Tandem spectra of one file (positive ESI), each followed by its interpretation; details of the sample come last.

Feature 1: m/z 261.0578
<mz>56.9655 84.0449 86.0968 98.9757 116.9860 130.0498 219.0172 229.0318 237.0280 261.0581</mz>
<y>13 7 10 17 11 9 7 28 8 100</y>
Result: Losses from the precursor: CH4O to 229.0318. Low-mass fragments fit 130.0498 C5H8NO3+. CE 27.5.

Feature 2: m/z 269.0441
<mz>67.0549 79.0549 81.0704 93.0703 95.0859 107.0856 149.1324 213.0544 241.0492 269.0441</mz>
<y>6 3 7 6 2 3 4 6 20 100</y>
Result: The ion is C15H9O5+. CE 27.5.

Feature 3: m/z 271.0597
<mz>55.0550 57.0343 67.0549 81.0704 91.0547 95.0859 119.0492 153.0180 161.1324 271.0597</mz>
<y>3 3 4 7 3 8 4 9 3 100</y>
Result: The ion is C15H11O5+. CE 27.5.

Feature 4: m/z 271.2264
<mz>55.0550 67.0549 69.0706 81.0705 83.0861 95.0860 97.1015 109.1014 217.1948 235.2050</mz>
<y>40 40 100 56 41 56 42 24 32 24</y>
<annotation>"C4H7+" "C5H7+" "C5H9+" "C6H9+" "C6H11+" "C7H11+" "C7H13+" "C8H13+" "C16H25+" "C16H27O+"</annotation>
Result: The ion is C16H31O3+. CE 27.5.

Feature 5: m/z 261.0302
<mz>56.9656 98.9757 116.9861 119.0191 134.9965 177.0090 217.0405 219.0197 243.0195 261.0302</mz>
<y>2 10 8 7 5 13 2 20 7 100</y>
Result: Tentative formulas, best first: C10H10N2NaO3S+ (63% of fragment height). Losses from the precursor: H2O to 243.0195, C2H2O to 219.0197, CO2 to 217.0405. CE 27.5.

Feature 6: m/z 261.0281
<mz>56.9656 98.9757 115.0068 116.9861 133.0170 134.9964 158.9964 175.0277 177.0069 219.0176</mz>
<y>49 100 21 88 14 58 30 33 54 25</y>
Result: Reads as calcium adduct ion (CaC8H13O7+). CE 27.5.

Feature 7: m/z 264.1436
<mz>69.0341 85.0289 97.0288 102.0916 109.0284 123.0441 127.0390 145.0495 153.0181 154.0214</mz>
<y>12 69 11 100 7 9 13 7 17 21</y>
<annotation>"C4H5O+" "C4H5O2+" "C5H5O2+" "C5H12NO+" "C6H5O2+" "C7H7O2+" "C6H7O3+" "C6H9O4+" "" ""</annotation>
Result: Ion C11H22NO6+, likely [M+H]+ of C11H21NO6; structure open. CE 27.5.
Possible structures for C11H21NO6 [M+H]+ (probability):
- CC(C)CC=NOC1OC(CO)C(O)C(O)C1O (in silico) (15%)
- CC(C)CC(=O)NC1OC(CO)C(O)C(O)C1O (3%)
- other (82%)

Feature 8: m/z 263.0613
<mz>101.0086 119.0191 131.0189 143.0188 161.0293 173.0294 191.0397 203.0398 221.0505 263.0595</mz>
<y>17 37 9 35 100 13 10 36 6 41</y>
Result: Losses from the precursor: C2H4O2 to 203.0398, C6H10O5 to 101.0086. CE 27.5.

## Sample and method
Species named by the depositors: Hypericum longistylum
Acquired on: Q Exactive
Title: Reference metabolome of Hypericum longistylum, several tissues, redundant spectra removed
